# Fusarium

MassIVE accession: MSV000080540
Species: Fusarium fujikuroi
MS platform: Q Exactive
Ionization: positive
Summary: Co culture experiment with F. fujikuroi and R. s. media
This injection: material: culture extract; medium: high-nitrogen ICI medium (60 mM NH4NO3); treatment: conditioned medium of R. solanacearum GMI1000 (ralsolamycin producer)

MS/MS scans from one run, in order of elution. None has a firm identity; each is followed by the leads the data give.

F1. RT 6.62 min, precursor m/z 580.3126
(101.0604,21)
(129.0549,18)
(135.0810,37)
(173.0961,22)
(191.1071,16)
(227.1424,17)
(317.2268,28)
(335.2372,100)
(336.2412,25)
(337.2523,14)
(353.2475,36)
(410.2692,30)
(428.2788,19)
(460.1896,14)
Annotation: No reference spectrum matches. No confident formula. Fragments with one fitting formula: 135.0810 C9H11O+, 129.0549 C6H9O3+, 101.0604 C5H9O2+.

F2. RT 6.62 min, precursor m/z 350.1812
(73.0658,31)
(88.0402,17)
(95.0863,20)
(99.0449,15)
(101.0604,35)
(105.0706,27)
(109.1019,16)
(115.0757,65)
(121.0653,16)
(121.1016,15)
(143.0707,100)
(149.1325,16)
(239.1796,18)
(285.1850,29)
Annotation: C15H28NO8+; most likely C15H24O8 as [M+NH4]+. No structure assigned. Estimated probability 0.81.
Peak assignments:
  73.0658: C4H9O+
  95.0863: C7H11+
  99.0449: C5H7O2+
  101.0604: C5H9O2+
  105.0706: C8H9+
  109.1019: C8H13+
  115.0757: C6H11O2+
  121.0653: C8H9O+
  121.1016: C9H13+
  149.1325: C11H17+

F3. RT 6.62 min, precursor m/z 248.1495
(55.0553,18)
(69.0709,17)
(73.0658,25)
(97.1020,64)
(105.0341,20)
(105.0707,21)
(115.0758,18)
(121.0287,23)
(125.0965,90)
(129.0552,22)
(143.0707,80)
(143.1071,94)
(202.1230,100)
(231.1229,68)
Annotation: C11H22NO5+; most likely C11H18O5 as [M+NH4]+. No structure assigned. Estimated probability 0.75.
Peak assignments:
  55.0553: C4H7+
  69.0709: C5H9+
  73.0658: C4H9O+
  97.1020: C7H13+
  105.0341: C7H5O+
  105.0707: C8H9+
  115.0758: C6H11O2+
  121.0287: C7H5O2+
  125.0965: C8H13O+
  129.0552: C6H9O3+
  143.1071: C8H15O2+
  231.1229: C11H19O5+ loss of NH3

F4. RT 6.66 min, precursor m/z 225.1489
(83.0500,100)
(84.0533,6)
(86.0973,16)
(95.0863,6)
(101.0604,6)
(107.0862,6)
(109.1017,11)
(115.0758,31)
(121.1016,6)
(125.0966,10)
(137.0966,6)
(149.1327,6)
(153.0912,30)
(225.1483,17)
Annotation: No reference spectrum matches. No confident formula. Fragments with one fitting formula: 149.1327 C11H17+, 137.0966 C9H13O+, 125.0966 C8H13O+, 121.1016 C9H13+, 115.0758 C6H11O2+, 109.1017 C8H13+, 107.0862 C8H11+, 101.0604 C5H9O2+, 95.0863 C7H11+, 86.0973 C5H12N+, 83.0500 C5H7O+.

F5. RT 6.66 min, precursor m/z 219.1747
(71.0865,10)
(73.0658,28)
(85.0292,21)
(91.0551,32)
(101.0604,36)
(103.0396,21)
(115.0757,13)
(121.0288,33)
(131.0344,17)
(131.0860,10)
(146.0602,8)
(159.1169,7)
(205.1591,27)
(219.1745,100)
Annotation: Ion formula probably C15H23O+.

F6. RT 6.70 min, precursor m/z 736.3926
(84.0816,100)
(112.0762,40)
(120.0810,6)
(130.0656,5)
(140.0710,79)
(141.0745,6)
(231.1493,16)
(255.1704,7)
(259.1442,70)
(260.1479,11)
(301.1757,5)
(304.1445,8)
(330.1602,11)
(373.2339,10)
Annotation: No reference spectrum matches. No confident formula. Fragments with one fitting formula: 140.0710 C7H10NO2+, 130.0656 C9H8N+, 120.0810 C8H10N+, 112.0762 C6H10NO+, 84.0816 C5H10N+.

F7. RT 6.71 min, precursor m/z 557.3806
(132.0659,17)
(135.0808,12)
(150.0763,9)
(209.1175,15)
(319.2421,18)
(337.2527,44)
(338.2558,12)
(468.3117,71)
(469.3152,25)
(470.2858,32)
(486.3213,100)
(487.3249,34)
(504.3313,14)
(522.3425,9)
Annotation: C29H53N2O8+; most likely C29H49NO8 as [M+NH4]+. No structure assigned. Likely class: Steroids and steroid derivatives. Estimated probability 0.88.
Ranked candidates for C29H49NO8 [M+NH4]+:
  CC(CCC(=O)NCC(=O)OCC(O)CO)C1CCC2C3C(O)CC4CC(O)CCC4(C)C3CC(O)C12C (in silico), p=0.21
  not listed, p=0.79
Peak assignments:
  132.0659: C5H10NO3+
  135.0808: C9H11O+
  150.0763: C5H12NO4+
  209.1175: C12H17O3+
  468.3117: C29H42NO4+ loss of H11NO4
  486.3213: C29H44NO5+ loss of H9NO3
  522.3425: C29H48NO7+ loss of H2O + NH3

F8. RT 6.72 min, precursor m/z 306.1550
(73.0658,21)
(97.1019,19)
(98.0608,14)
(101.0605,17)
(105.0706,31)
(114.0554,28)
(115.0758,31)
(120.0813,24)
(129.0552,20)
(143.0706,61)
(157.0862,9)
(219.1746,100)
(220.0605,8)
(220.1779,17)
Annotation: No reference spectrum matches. No confident formula. Fragments with one fitting formula: 157.0862 C8H13O3+, 129.0552 C6H9O3+, 115.0758 C6H11O2+, 114.0554 C5H8NO2+, 105.0706 C8H9+, 101.0605 C5H9O2+, 98.0608 C5H8NO+, 97.1019 C7H13+.

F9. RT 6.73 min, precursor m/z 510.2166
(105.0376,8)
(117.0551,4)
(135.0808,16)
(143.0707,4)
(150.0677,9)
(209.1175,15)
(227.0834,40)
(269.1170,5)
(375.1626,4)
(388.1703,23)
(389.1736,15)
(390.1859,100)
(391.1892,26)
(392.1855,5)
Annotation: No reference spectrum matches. No confident formula. Fragments with one fitting formula: 135.0808 C9H11O+.

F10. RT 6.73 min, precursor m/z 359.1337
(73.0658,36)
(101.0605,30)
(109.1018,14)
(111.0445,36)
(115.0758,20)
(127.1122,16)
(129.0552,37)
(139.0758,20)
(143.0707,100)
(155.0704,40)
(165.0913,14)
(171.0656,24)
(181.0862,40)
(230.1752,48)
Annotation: Ion formula probably C16H23O9+. This scan alone may not settle the call. Estimated probability 0.85.
Peak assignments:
  73.0658: C4H9O+
  101.0605: C5H9O2+
  109.1018: C8H13+
  111.0445: C6H7O2+
  115.0758: C6H11O2+
  127.1122: C8H15O+
  129.0552: C6H9O3+
  139.0758: C8H11O2+
  155.0704: C8H11O3+
  165.0913: C10H13O2+
  171.0656: C8H11O4+
  181.0862: C10H13O3+

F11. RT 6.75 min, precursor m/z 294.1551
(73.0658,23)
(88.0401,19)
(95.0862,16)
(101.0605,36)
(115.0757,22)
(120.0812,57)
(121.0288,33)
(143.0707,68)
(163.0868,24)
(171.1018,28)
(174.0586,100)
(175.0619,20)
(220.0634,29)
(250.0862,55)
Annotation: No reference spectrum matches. No confident formula. Fragments with one fitting formula: 115.0757 C6H11O2+, 101.0605 C5H9O2+, 95.0862 C7H11+, 88.0401 C3H6NO2+.

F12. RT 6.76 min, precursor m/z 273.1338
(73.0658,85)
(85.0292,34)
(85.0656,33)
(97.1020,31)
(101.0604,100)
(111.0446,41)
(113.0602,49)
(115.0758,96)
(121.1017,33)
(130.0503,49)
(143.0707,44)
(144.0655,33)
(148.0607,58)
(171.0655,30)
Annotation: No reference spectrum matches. No confident formula. Precursor loses C6H8O6 to 97.1020. Fragments with one fitting formula: 121.1017 C9H13+, 115.0758 C6H11O2+, 113.0602 C6H9O2+, 111.0446 C6H7O2+, 101.0604 C5H9O2+, 97.1020 C7H13+, 85.0656 C5H9O+, 85.0292 C4H5O2+.

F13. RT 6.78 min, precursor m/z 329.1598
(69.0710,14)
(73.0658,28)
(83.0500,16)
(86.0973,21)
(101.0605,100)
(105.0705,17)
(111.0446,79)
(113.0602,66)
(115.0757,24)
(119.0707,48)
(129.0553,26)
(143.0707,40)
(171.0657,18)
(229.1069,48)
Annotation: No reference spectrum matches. No confident formula. Fragments with one fitting formula: 129.0553 C6H9O3+, 119.0707 C5H11O3+, 115.0757 C6H11O2+, 113.0602 C6H9O2+, 111.0446 C6H7O2+, 105.0705 C8H9+, 101.0605 C5H9O2+, 86.0973 C5H12N+, 83.0500 C5H7O+.

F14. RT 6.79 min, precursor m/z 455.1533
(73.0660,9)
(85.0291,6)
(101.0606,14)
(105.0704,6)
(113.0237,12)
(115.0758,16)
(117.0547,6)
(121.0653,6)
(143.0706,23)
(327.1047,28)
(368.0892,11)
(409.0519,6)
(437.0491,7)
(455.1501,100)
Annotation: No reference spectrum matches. No confident formula. Fragments with one fitting formula: 121.0653 C8H9O+, 117.0547 C5H9O3+, 115.0758 C6H11O2+, 113.0237 C5H5O3+, 105.0704 C8H9+, 101.0606 C5H9O2+, 85.0291 C4H5O2+.

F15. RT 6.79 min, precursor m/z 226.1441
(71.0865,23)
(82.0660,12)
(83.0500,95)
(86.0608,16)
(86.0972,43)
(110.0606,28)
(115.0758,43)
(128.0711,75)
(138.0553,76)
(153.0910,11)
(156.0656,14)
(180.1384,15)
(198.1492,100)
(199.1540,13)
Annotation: C12H20NO3+; most likely C12H19NO3 as [M+H]+. No structure assigned. Estimated probability 0.77.
Peak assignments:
  71.0865: C5H11+
  82.0660: C5H8N+
  83.0500: C5H7O+
  86.0608: C4H8NO+
  86.0972: C5H12N+
  110.0606: C6H8NO+
  115.0758: C6H11O2+
  128.0711: C6H10NO2+ loss of C6H10O
  138.0553: C7H8NO2+ loss of C5H12O
  153.0910: C9H13O2+ loss of C3H7NO
  156.0656: C7H10NO3+ loss of C5H10
  180.1384: C11H18NO+ loss of CH2O2
  198.1492: C11H20NO2+ loss of CO

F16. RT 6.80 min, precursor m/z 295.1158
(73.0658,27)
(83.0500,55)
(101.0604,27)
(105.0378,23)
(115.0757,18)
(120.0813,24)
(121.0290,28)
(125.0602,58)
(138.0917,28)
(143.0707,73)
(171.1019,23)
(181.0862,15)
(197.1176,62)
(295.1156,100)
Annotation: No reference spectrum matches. No confident formula. Fragments with one fitting formula: 138.0917 C8H12NO+, 125.0602 C7H9O2+, 120.0813 C8H10N+, 115.0757 C6H11O2+, 101.0604 C5H9O2+, 83.0500 C5H7O+.

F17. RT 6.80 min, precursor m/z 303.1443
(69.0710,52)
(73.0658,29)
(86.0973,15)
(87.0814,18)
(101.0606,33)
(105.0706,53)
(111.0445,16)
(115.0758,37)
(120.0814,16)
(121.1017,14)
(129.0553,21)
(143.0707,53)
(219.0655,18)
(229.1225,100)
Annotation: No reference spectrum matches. Tentative formulas, best first: C15H19N4O3+ (score 0.26, explains 84%). Fragments with one fitting formula: 129.0553 C6H9O3+, 121.1017 C9H13+, 120.0814 C8H10N+, 115.0758 C6H11O2+, 111.0445 C6H7O2+, 105.0706 C8H9+, 101.0606 C5H9O2+, 87.0814 C5H11O+, 86.0973 C5H12N+.

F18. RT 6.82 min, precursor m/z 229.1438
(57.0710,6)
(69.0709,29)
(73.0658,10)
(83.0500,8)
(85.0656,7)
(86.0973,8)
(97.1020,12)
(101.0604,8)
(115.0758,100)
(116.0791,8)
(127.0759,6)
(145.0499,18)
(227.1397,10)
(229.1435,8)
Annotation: Ion formula probably C12H21O4+. This spectrum alone may not be enough to confirm it. Estimated probability 0.68.
Peak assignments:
  57.0710: C4H9+
  69.0709: C5H9+
  73.0658: C4H9O+
  83.0500: C5H7O+
  85.0656: C5H9O+
  97.1020: C7H13+
  101.0604: C5H9O2+
  115.0758: C6H11O2+
  127.0759: C7H11O2+
  145.0499: C6H9O4+ loss of C6H12

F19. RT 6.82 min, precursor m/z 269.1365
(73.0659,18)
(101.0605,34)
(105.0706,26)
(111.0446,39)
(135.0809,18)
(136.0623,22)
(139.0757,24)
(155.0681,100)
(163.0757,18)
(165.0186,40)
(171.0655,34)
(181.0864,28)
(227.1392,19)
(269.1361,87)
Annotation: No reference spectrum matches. No confident formula. Fragments with one fitting formula: 136.0623 C5H6N5+, 105.0706 C8H9+, 101.0605 C5H9O2+.

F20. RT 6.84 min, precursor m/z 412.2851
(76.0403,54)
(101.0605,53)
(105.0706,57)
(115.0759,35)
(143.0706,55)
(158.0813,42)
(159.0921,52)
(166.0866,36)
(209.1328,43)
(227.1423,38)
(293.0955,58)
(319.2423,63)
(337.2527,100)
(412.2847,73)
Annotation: Ion formula probably C26H38NO3+. May be an in-source fragment. Estimated probability 0.75.
Peak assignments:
  76.0403: C2H6NO2+
  101.0605: C5H9O2+
  105.0706: C8H9+
  115.0759: C6H11O2+
  158.0813: C7H12NO3+
  166.0866: C9H12NO2+
  209.1328: C16H17+
  319.2423: C24H31+ loss of C2H7NO3
  337.2527: C24H33O+ loss of C2H5NO2
  412.2847: precursor

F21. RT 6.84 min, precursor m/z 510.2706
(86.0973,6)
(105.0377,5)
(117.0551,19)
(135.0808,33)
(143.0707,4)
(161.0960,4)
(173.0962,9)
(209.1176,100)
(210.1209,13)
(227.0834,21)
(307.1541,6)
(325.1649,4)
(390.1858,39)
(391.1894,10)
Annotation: C26H40NO9+; most likely C26H36O9 as [M+NH4]+. No structure assigned. Likely class: Benzene and substituted derivatives. Estimated probability 0.74.
Peak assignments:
  117.0551: C5H9O3+
  135.0808: C9H11O+
  173.0962: C12H13O+
  209.1176: C12H17O3+
  307.1541: C17H23O5+

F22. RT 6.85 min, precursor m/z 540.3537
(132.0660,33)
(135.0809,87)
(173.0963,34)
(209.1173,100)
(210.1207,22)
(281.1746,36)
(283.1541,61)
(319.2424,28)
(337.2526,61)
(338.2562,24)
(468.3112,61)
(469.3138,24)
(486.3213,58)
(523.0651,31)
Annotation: C29H50NO8+; most likely C29H49NO8 as [M+H]+. No structure assigned. This scan alone may not settle the call. Estimated probability 0.82.
Ranked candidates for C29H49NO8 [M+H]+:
  CC(CCC(=O)NCC(=O)OCC(O)CO)C1CCC2C3C(O)CC4CC(O)CCC4(C)C3CC(O)C12C (in silico), p=0.17
  not listed, p=0.83
Peak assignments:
  132.0660: C5H10NO3+
  135.0809: C9H11O+
  173.0963: C12H13O+
  209.1173: C12H17O3+
  281.1746: C16H25O4+
  283.1541: C15H23O5+
  468.3112: C29H42NO4+ loss of H8O4
  486.3213: C29H44NO5+ loss of 3 H2O

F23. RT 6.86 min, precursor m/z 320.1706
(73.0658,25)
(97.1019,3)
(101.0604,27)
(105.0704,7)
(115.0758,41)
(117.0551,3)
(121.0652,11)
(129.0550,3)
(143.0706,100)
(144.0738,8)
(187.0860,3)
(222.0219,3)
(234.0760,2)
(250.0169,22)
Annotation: C14H26NO7+; most likely C14H22O7 as [M+NH4]+. No structure assigned. Estimated probability 0.82.
Peak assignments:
  73.0658: C4H9O+
  101.0604: C5H9O2+
  105.0704: C8H9+
  115.0758: C6H11O2+
  121.0652: C8H9O+

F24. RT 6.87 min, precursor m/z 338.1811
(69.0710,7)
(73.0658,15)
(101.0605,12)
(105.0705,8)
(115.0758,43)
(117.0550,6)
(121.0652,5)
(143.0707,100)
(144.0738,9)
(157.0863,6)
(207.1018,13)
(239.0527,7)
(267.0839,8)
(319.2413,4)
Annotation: Ion formula probably C14H28NO8+. Another ion of the same compound would help confirm this. Estimated probability 0.78.
Peak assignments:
  69.0710: C5H9+
  73.0658: C4H9O+
  101.0605: C5H9O2+
  105.0705: C8H9+
  115.0758: C6H11O2+
  117.0550: C5H9O3+
  121.0652: C8H9O+
  157.0863: C8H13O3+
  207.1018: C12H15O3+

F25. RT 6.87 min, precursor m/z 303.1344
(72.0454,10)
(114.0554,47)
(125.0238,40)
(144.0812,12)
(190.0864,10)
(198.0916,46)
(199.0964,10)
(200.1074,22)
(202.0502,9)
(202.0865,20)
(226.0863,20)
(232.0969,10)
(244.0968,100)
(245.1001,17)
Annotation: Ion formula probably C16H19N2O4+. Estimated probability 0.61.
Peak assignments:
  72.0454: C3H6NO+
  114.0554: C5H8NO2+
  125.0238: C6H5O3+
  144.0812: C10H10N+
  190.0864: C11H12NO2+
  198.0916: C13H12NO+
  200.1074: C13H14NO+
  202.0502: C11H8NO3+
  202.0865: C12H12NO2+
  226.0863: C14H12NO2+ loss of C2H7NO2
  232.0969: C13H14NO3+ loss of C3H5NO
  244.0968: C14H14NO3+ loss of C2H5NO

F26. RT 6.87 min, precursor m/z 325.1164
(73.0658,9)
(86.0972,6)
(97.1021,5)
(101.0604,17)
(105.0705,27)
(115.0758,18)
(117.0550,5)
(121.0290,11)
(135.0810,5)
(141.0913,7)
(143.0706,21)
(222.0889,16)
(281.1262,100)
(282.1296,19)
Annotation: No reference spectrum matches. No confident formula. Fragments with one fitting formula: 141.0913 C8H13O2+, 135.0810 C9H11O+, 117.0550 C5H9O3+, 115.0758 C6H11O2+, 105.0705 C8H9+, 101.0604 C5H9O2+, 86.0972 C5H12N+.

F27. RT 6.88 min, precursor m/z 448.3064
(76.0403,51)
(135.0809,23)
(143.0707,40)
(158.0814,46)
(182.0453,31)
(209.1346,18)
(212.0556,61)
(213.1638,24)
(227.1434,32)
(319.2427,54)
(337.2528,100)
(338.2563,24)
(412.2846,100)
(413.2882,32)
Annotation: [M+H-H2O]+ of C26H43NO6; probably glycocholic acid, CC(CCC(=O)NCC(=O)O)C1CCC2C3C(O)CC4CC(O)CCC4(C)C3CC(O)C12C or a near isomer. Likely class: Steroids and steroid derivatives. Estimated probability 0.75.
Peak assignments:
  76.0403: C2H6NO2+
  135.0809: C9H11O+
  158.0814: C7H12NO3+
  182.0453: C8H8NO4+
  212.0556: C9H10NO5+
  213.1638: C16H21+
  227.1434: C16H19O+
  319.2427: C24H31+
  337.2528: C24H33O+
  412.2846: C26H38NO3+ loss of 2 H2O

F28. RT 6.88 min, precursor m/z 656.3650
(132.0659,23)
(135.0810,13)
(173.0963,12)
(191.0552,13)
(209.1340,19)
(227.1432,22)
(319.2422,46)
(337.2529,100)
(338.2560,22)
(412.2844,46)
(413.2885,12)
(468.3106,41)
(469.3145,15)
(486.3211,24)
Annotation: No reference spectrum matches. No confident formula. Fragments with one fitting formula: 135.0810 C9H11O+, 132.0659 C5H10NO3+.

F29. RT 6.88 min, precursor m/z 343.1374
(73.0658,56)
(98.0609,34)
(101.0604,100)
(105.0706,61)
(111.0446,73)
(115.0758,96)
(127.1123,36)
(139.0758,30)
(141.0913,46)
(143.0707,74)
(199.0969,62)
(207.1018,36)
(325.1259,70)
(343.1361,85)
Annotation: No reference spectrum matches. Tentative formulas, best first: C15H20N4NaO4+ (score 0.11, explains 88%). Fragments with one fitting formula: 141.0913 C8H13O2+, 127.1123 C8H15O+, 115.0758 C6H11O2+, 111.0446 C6H7O2+, 105.0706 C8H9+, 101.0604 C5H9O2+, 98.0609 C5H8NO+.
